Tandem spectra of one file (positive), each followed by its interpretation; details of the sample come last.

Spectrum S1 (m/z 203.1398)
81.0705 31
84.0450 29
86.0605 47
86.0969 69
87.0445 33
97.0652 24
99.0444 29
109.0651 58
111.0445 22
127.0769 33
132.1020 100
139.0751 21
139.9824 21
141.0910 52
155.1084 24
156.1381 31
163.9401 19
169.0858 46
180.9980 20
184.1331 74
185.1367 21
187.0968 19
Tentative composition C9H19N2O3+. A better scan would help confirm this. Confidence 0.80. tR 46 s.
Candidates for C9H18N2O3 [M+H]+, with the chance of each: Ala-Leu, CC(C)CC(NC(=O)C(C)N)C(=O)O, p=0.25; Ala-Ile, CCC(C)C(NC(=O)C(C)N)C(=O)O, p=0.14; other, p=0.61
Assigned peaks: 141.0910: C8H13O2+ (CH6N2O lost); 139.0751: C8H11O2+ (CH8N2O lost); 132.1020: C6H14NO2+ (C3H5NO lost); 111.0445: C6H7O2+ (C3H12N2O lost); 109.0651: C7H9O+ (C2H10N2O2 lost); 99.0444: C5H7O2+ (C4H12N2O lost); 97.0652: C6H9O+ (C3H10N2O2 lost); 87.0445: C4H7O2+ (C5H12N2O lost); 86.0969: C5H12N+ (C4H7NO3 lost); 86.0605: C4H8NO+ (C5H11NO2 lost); 84.0450: C4H6NO+ (C5H13NO2 lost); 81.0705: C6H9+ (C3H10N2O3 lost)

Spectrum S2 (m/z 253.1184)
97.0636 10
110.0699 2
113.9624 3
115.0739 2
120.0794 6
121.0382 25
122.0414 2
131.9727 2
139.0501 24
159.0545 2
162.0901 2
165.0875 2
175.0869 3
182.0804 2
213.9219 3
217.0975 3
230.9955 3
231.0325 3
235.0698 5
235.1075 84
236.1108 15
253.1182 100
Tentative composition C12H17N2O4+. Confidence 0.56. tR 39 s.
Assigned peaks: 253.1182: precursor; 235.1075: C12H15N2O3+ (H2O lost); 139.0501: C6H7N2O2+ (C6H10O2 lost)

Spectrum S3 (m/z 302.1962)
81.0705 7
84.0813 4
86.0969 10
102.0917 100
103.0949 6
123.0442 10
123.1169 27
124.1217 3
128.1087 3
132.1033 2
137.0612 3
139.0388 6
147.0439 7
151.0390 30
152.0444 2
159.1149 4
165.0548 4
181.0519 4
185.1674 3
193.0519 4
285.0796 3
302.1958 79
Likely CC1(C)CC(OC(=O)CCC(=O)O)CC(C)(C)N1CCO (C15H27NO5, [M+H]+). Confidence 0.71. tR 46 s.
Candidates for C15H27NO5 [M+H]+, with the chance of each: CC1(C)CC(OC(=O)CCC(=O)O)CC(C)(C)N1CCO, p=0.71; other, p=0.29
Assigned peaks: 302.1958: precursor; 165.0548: C9H9O3+ (C6H19NO2 lost); 151.0390: C8H7O3+ (C7H21NO2 lost); 147.0439: C9H7O2+ (C6H21NO3 lost); 139.0388: C7H7O3+ (C8H21NO2 lost); 123.1169: C9H15+ (C6H13NO5 lost); 123.0442: C7H7O2+ (C8H21NO3 lost); 102.0917: C5H12NO+; 86.0969: C5H12N+; 84.0813: C5H10N+ tetrahydropyridinium (piperidine type); 81.0705: C6H9+

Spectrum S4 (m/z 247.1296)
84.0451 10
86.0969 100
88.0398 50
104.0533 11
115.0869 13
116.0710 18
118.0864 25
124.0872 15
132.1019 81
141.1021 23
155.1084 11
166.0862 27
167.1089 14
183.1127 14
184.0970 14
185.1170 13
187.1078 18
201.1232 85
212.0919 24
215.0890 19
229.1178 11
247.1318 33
Likely formula C10H18N2O5 ([M+H]+, ion C10H19N2O5+). Likely class: Carboxylic acids and derivatives. Confidence 1.00. tR 44 s.
Candidates for C10H18N2O5 [M+H]+, with the chance of each: aspartylleucine, CC(C)CC(NC(=O)C(N)CC(=O)O)C(=O)O, p=0.30; Asp-Ile, CCC(C)C(NC(=O)C(N)CC(=O)O)C(=O)O, p=0.23; other, p=0.47
Assigned peaks: 247.1318: precursor; 229.1178: C10H17N2O4+ (H2O lost); 212.0919: C10H14NO4+ (H2O + NH3 lost); 201.1232: C9H17N2O3+ (CH2O2 lost); 187.1078: C8H15N2O3+ (C2H4O2 lost); 184.0970: C9H14NO3+ (CH5NO2 lost); 183.1127: C9H15N2O2+ (CH2O2 + H2O lost); 166.0862: C9H12NO2+ (CH7NO3 lost); 141.1021: C7H13N2O+ (C3H6O4 lost); 132.1019: C6H14NO2+ (C4H5NO3 lost); 118.0864: C5H12NO2+ (C5H7NO3 lost); 116.0710: C5H10NO2+ (C5H9NO3 lost); 115.0869: C5H11N2O+ (C5H8O4 lost); 88.0398: C3H6NO2+ (C7H13NO3 lost); 86.0969: C5H12N+ (C5H7NO5 lost); 84.0451: C4H6NO+ (C6H13NO4 lost)

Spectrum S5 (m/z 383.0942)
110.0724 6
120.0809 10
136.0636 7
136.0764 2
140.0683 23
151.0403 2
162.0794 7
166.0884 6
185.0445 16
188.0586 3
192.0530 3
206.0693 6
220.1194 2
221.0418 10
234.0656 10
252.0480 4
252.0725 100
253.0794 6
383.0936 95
Losses from the precursor: C6H10O5 to 221.0418. Small ions: 120.0809 C8H10N+. Formula: undetermined. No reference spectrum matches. tR 41 s.

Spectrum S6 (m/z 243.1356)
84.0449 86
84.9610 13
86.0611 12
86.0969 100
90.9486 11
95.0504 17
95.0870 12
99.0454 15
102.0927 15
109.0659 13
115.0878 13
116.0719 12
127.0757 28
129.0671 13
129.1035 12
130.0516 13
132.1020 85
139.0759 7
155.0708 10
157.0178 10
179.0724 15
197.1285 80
Small ions: 155.0708 C8H11O3+, 139.0759 C8H11O2+, 132.1020 C6H14NO2+, 127.0757 C7H11O2+, 86.0969 C5H12N+, 84.0449 C4H6NO+. Formula: undetermined. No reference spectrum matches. tR 41 s.

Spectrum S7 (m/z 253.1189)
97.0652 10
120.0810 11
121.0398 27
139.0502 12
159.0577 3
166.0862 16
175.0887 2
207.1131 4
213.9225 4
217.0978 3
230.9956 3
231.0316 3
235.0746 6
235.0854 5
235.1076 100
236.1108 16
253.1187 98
Likely formula C12H16N2O4 ([M+H]+, ion C12H17N2O4+). Confidence 0.78. tR 45 s.
Assigned peaks: 253.1187: precursor; 235.1076: C12H15N2O3+ (H2O lost); 166.0862: C9H12NO2+ (C3H5NO2 lost); 139.0502: C6H7N2O2+ (C6H10O2 lost); 121.0398: C6H5N2O+ (C6H12O3 lost); 120.0810: C8H10N+ (C4H7NO4 lost); 97.0652: C6H9O+ (C6H8N2O3 lost)

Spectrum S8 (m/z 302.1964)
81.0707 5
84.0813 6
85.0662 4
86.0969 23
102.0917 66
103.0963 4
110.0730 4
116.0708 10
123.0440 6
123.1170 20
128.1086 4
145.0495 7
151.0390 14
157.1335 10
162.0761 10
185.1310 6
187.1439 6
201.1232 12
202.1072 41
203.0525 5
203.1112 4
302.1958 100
Tentative composition C15H28NO5+. Confidence 0.66. tR 35 s.
Candidates for C15H27NO5 [M+H]+, with the chance of each: CC1(C)CC(O)CC(C)(C)N1CCOC(=O)CCC(=O)O, p=0.41; CC1(C)CC(OC(=O)CCC(=O)O)CC(C)(C)N1CCO, p=0.08; other, p=0.51
Assigned peaks: 302.1958: precursor; 202.1072: C9H16NO4+ (C6H12O lost); 162.0761: C6H12NO4+ (C9H16O lost); 151.0390: C8H7O3+ (C7H21NO2 lost); 145.0495: C6H9O4+ (C9H19NO lost); 123.1170: C9H15+ (C6H13NO5 lost); 123.0440: C7H7O2+ (C8H21NO3 lost); 116.0708: C5H10NO2+ (C10H18O3 lost); 102.0917: C5H12NO+; 86.0969: C5H12N+; 84.0813: C5H10N+; 81.0707: C6H9+

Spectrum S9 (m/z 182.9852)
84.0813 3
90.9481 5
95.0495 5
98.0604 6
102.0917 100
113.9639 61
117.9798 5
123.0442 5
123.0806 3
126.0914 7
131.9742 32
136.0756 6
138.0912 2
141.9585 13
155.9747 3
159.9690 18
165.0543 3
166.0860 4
Likely iron adduct ion: FeC5H7N2O2+. Confidence 0.70. tR 39 s.

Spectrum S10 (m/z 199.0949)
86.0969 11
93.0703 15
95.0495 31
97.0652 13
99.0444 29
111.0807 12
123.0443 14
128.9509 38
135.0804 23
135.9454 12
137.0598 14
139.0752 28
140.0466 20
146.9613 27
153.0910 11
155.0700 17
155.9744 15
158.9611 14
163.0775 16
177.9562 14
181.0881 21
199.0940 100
Small ions: 135.0804 C9H11O+, 123.0443 C7H7O2+, 111.0807 C7H11O+, 99.0444 C5H7O2+, 95.0495 C6H7O+. Formula: undetermined. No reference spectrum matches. tR 38 s.

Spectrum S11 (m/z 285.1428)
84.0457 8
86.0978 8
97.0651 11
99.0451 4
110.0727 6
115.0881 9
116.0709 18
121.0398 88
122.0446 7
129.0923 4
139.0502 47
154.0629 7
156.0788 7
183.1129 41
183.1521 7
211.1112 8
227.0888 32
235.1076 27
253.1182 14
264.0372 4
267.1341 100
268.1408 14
Small ions: 139.0502 C6H7N2O2+, 116.0709 C5H10NO2+, 97.0651 C6H9O+. Formula: undetermined. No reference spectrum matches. tR 35 s.

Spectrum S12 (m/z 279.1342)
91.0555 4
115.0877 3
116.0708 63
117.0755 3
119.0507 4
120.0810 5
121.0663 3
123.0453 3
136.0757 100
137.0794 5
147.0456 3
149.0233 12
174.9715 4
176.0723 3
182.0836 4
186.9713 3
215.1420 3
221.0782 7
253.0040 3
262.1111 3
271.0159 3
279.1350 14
Likely formula C14H18N2O4 ([M+H]+, ion C14H19N2O4+). Likely class: Carboxylic acids and derivatives. A better scan would help confirm this. Confidence 0.91. tR 44 s.
Candidates for C14H18N2O4 [M+H]+, with the chance of each: tyrosyl-proline, NC(Cc1ccc(O)cc1)C(=O)N1CCCC1C(=O)O, p=0.30; other, p=0.70
Assigned peaks: 279.1350: precursor; 149.0233: C8H5O3+ (C6H14N2O lost); 136.0757: C8H10NO+ (C6H9NO3 lost); 120.0810: C8H10N+ (C6H9NO4 lost); 116.0708: C5H10NO2+ (C9H9NO2 lost)

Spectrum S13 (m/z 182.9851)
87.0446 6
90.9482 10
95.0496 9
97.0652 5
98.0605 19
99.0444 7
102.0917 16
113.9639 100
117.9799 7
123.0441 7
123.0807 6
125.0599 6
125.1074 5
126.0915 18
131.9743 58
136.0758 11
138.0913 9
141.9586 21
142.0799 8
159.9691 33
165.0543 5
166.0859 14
Likely iron adduct ion: FeC5H7N2O2+. A better scan would help confirm this. Confidence 0.92. tR 45 s.

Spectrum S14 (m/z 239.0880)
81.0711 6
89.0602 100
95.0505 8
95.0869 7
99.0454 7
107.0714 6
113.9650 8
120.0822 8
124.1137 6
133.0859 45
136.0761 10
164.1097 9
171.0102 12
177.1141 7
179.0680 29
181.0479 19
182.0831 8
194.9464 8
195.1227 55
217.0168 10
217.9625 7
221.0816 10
Losses from the precursor: C2H4O2 to 179.0680. Small ions: 133.0859 C6H13O3+, 89.0602 C4H9O2+. Formula: undetermined. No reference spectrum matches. tR 42 s.

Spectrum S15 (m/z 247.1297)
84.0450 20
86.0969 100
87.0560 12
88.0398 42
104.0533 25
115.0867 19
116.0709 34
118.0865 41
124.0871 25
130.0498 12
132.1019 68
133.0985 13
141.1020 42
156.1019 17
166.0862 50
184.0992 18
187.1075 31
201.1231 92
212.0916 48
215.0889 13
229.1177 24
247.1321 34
Likely formula C10H18N2O5 ([M+H]+, ion C10H19N2O5+). Likely class: Carboxylic acids and derivatives. Confidence 0.99. tR 38 s.
Candidates for C10H18N2O5 [M+H]+, with the chance of each: aspartylleucine, CC(C)CC(NC(=O)C(N)CC(=O)O)C(=O)O, p=0.30; Asp-Ile, CCC(C)C(NC(=O)C(N)CC(=O)O)C(=O)O, p=0.23; other, p=0.47
Assigned peaks: 229.1177: C10H17N2O4+ (H2O lost); 212.0916: C10H14NO4+ (H2O + NH3 lost); 201.1231: C9H17N2O3+ (CH2O2 lost); 187.1075: C8H15N2O3+ (C2H4O2 lost); 166.0862: C9H12NO2+ (CH7NO3 lost); 156.1019: C8H14NO2+ (C2H5NO3 lost); 141.1020: C7H13N2O+ (C3H6O4 lost); 132.1019: C6H14NO2+ (C4H5NO3 lost); 130.0498: C5H8NO3+ (C5H11NO2 lost); 118.0865: C5H12NO2+ (C5H7NO3 lost); 116.0709: C5H10NO2+ (C5H9NO3 lost); 115.0867: C5H11N2O+ (C5H8O4 lost); 88.0398: C3H6NO2+ (C7H13NO3 lost); 87.0560: C3H7N2O+ (C7H12O4 lost); 86.0969: C5H12N+ (C5H7NO5 lost); 84.0450: C4H6NO+ (C6H13NO4 lost)

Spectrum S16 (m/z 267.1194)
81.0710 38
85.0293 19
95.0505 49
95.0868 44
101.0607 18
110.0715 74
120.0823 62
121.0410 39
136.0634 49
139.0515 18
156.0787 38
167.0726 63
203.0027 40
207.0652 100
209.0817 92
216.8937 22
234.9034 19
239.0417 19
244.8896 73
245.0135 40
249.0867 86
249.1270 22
Small ions: 110.0715 C5H8N3+. Formula: undetermined. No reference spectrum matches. tR 45 s.

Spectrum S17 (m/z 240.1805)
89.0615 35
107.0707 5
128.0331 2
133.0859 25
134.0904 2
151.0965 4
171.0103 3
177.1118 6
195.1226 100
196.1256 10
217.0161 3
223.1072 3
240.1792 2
Likely 3,6,9,12-Tetraoxatetradecan-1-ol, CCOCCOCCOCCOCCO (C10H22O5, [M+NH4]+). Likely class: Organooxygen compounds. A better scan would help confirm this. Confidence 0.72. tR 39 s.
Candidates for C10H22O5 [M+NH4]+, with the chance of each: 3,6,9,12-Tetraoxatetradecan-1-ol, CCOCCOCCOCCOCCO, p=0.72; other, p=0.28
Assigned peaks: 240.1792: precursor; 195.1226: C8H19O5+ (C2H7N lost); 177.1118: C8H17O4+ (C2H9NO lost); 151.0965: C6H15O4+ (C4H11NO lost); 107.0707: C4H11O3+ (C6H15NO2 lost)

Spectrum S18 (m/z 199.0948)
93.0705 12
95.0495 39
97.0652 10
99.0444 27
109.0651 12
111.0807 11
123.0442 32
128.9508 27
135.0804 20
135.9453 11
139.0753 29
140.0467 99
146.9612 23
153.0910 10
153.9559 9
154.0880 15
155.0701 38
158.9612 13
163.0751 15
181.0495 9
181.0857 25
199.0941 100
Losses from the precursor: 2 H2O to 163.0751. Small ions: 135.0804 C9H11O+, 123.0442 C7H7O2+, 111.0807 C7H11O+. Formula: undetermined. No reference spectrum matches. tR 43 s.

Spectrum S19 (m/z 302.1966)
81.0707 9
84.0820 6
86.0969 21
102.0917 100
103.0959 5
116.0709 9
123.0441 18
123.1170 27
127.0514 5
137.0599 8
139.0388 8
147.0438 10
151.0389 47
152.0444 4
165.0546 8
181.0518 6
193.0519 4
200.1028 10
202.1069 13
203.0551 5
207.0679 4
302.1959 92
[M+H]+ of C15H27NO5; best candidate, uncertain: CC1(C)CC(OC(=O)CCC(=O)O)CC(C)(C)N1CCO. Confidence 0.69. tR 40 s.
Candidates for C15H27NO5 [M+H]+, with the chance of each: CC1(C)CC(OC(=O)CCC(=O)O)CC(C)(C)N1CCO, p=0.69; other, p=0.31
Assigned peaks: 302.1959: precursor; 202.1069: C9H16NO4+ (C6H12O lost); 165.0546: C9H9O3+ (C6H19NO2 lost); 151.0389: C8H7O3+ (C7H21NO2 lost); 147.0438: C9H7O2+ (C6H21NO3 lost); 139.0388: C7H7O3+ (C8H21NO2 lost); 137.0599: C8H9O2+ (C7H19NO3 lost); 123.1170: C9H15+ (C6H13NO5 lost); 123.0441: C7H7O2+ (C8H21NO3 lost); 116.0709: C5H10NO2+ (C10H18O3 lost); 102.0917: C5H12NO+; 86.0969: C5H12N+; 81.0707: C6H9+

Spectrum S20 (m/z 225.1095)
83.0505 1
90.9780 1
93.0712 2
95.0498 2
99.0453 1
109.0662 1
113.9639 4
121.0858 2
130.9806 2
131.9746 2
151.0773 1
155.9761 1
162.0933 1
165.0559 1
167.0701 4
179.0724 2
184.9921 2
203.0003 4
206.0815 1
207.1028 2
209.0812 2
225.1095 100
Small ions: 121.0858 C5H13O3+. Formula: undetermined. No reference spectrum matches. tR 45 s.

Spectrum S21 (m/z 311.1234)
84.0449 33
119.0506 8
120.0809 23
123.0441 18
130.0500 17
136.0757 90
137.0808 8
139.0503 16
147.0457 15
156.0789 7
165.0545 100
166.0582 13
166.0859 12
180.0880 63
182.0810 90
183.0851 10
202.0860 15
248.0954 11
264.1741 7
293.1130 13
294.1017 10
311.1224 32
Likely Glutamyltyrosine, NC(CCC(=O)NC(Cc1ccc(O)cc1)C(=O)O)C(=O)O (C14H18N2O6, [M+H]+). Likely class: Carboxylic acids and derivatives. Confidence 0.90. tR 36 s.
Candidates for C14H18N2O6 [M+H]+, with the chance of each: Glutamyltyrosine, NC(CCC(=O)NC(Cc1ccc(O)cc1)C(=O)O)C(=O)O, p=0.90; other, p=0.10
Assigned peaks: 311.1224: precursor; 293.1130: C14H17N2O5+ (H2O lost); 202.0860: C12H12NO2+ (C2H7NO4 lost); 182.0810: C9H12NO3+ (C5H7NO3 lost); 166.0859: C9H12NO2+ (C5H7NO4 lost); 165.0545: C9H9O3+ (C5H10N2O3 lost); 139.0503: C6H7N2O2+ (C8H12O4 lost); 136.0757: C8H10NO+ tyrosine immonium; 130.0500: C5H8NO3+ (C9H11NO3 lost); 123.0441: C7H7O2+ (C7H12N2O4 lost); 120.0809: C8H10N+ phenylalanine immonium; 84.0449: C4H6NO+

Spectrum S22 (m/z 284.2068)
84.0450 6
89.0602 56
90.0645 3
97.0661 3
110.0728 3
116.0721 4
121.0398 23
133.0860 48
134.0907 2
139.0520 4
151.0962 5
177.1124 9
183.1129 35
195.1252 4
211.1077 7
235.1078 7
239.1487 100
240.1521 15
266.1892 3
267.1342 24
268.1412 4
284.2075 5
Likely formula C12H26O6 ([M+NH4]+, ion C12H30NO6+). Likely class: Organooxygen compounds. A better scan would help confirm this. Confidence 0.86. tR 44 s.
Candidates for C12H26O6 [M+NH4]+, with the chance of each: 3,6,9,12,15-Pentaoxaheptadecan-1-ol, CCOCCOCCOCCOCCOCCO, p=0.49; other, p=0.51
Assigned peaks: 284.2075: precursor; 239.1487: C10H23O6+ (C2H7N lost); 151.0962: C6H15O4+ (C6H15NO2 lost); 133.0860: C6H13O3+ (C6H17NO3 lost); 89.0602: C4H9O2+ (C8H21NO4 lost)

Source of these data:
Listed for the study as a whole: Homo sapiens, environmental samples
MS platform: Orbitrap (Q-Exactive)
Study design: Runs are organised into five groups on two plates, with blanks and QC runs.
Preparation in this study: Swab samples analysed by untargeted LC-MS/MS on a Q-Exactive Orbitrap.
Material: swab
